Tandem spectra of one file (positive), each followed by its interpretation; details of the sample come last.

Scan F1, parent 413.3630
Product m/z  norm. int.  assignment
    149.132         999   C11H17+
    153.127         503  C10H17O+
    157.124         112
    163.148         643   C12H19+
    167.144         383
    177.165         335
    181.158         207  C12H21O+
    185.154         115 C11H21O2+
    191.180         125
    195.175         133  C13H23O+
    205.196         409
    219.211         711   C16H27+
    220.214         153
    223.205         273  C15H27O+
    237.222         609  C16H29O+
    238.224         114
    241.216         167 C15H29O2+
    247.244         389
    248.247         132
    255.232         247 C16H31O2+
    265.253         291  C18H33O+
    275.273         143
Assignment: [M+H]+ of C25H48O4; a weak lead is 6-nonadecan-9-yloxy-6-oxohexanoic acid, CCCCCCCCCCC(CCCCCCCC)OC(=O)CCCCC(=O)O or something close to it. Class: Fatty Acyls. Eluted at 6.5 min.

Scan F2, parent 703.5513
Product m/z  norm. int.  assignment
    161.133         102   C12H17+
    175.148          78   C13H19+
    213.161          72
    227.179         144   C17H23+
    241.200         113
    245.155         166
    253.105          73
    279.129          72
    319.241         118   C24H31+
    321.255          93
    337.252         256  C24H33O+
    339.269          99  C24H35O+
    355.263         390 C24H35O2+
    356.270         127 C24H36O2+•
    357.278          92 C24H37O2+
    397.310         999 C27H41O2+
    398.318         284 C27H42O2+•
    541.421          83
    579.476          90
    580.476          72
    597.488         151 C39H65O4+
    701.556          77
Assignment: Best ion formula, uncertain: C43H75O7+. Eluted at 6.6 min.

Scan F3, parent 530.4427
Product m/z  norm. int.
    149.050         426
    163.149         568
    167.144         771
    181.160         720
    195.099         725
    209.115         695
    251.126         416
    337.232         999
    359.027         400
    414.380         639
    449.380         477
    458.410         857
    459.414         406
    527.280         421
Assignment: Best ion formula, uncertain: C30H60NO6+. Another ion of the same compound would help confirm this. Eluted at 6.6 min.

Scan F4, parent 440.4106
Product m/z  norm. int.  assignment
    149.133         574   C11H17+
    150.137          80
    151.149          84   C11H19+
    153.128         503  C10H17O+
    157.123         125  C9H17O2+
    163.148         417   C12H19+
    165.165          91
    167.143         341  C11H19O+
    171.139          90
    177.164         287   C13H21+
    181.160         213
    185.153         117 C11H21O2+
    191.179         194   C14H23+
    195.175         185  C13H23O+
    199.169          73 C12H23O2+
    205.195         104   C15H25+
    209.190         189  C14H25O+
    247.243         999
    248.246         241
    265.254         933
    266.256         176
    283.264         193 C18H35O2+
Assignment: The ion is C27H54NO3+. A better scan would help confirm this. Eluted at 6.9 min.

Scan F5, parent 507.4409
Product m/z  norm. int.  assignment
    193.121         166
    194.125          52
    337.236         999 C20H33O4+
    338.239         156
    338.346          49
    356.353         338
    357.358          94
Assignment: The ion is C32H59O4+. Class: Fatty Acyls. A better scan would help confirm this. Eluted at 6.6 min.

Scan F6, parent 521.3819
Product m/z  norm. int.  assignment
    207.137          17 C13H19O2+
    267.193           6 C14H28NaO3+
    337.236         117
    338.239          28
    521.382         999 C29H54NaO6+ precursor
Assignment: Best ion formula, uncertain: C29H54NaO6+. Eluted at 6.9 min.

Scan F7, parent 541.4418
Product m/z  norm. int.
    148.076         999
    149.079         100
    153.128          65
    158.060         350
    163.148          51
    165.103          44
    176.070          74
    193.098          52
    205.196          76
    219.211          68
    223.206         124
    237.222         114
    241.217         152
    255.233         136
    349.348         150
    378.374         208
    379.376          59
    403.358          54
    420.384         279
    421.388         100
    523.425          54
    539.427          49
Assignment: By mass alone: 163.148 C12H19+, 153.128 C10H17O+. Eluted at 6.6 min.

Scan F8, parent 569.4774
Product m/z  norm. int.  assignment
    149.132         171   C11H17+
    153.128         142
    157.122          47  C9H17O2+
    163.148         101   C12H19+
    167.142          86  C11H19O+
    171.136          79
    181.159          80  C12H21O+
    185.154          84 C11H21O2+
    198.185         137
    205.196         495   C15H25+
    206.199          75
    216.197          49
    223.206         999  C15H27O+
    224.209         122
    241.216         655 C15H29O2+
    242.219         135
    265.255          58
    282.279          88
    445.402          98
    446.412          43
    463.415         154 C30H55O3+
    481.427         114
Assignment: Ion C34H65O6+, likely [M+H]+ of C34H64O6; structure open. Class: Fatty Acyls. Eluted at 6.7 min.

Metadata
Acquired on: maXis
Preparation in this study: Chemically synthesized acyl ester mixtures; LC-MS/MS on Bruker maXis HD Q-ToF, Kinetex polar C18 column, water/acetonitrile with 0.1% formic acid gradient, positive mode.
Study design: Synthetic mixtures of acyl esters were made by esterification with fatty acids of different chain lengths and analysed by LC-MS/MS to create reference MS/MS spectra. These spectra support reverse metabolomics searches of public data. No biological comparison is designed.
Run type: standard
Method: LC-MS/MS, maXis Q-ToF, positive mode
Material: synthetic acyl ester mixture with fatty acid C4:0
Study: Synthetic mixtures of acyl esters
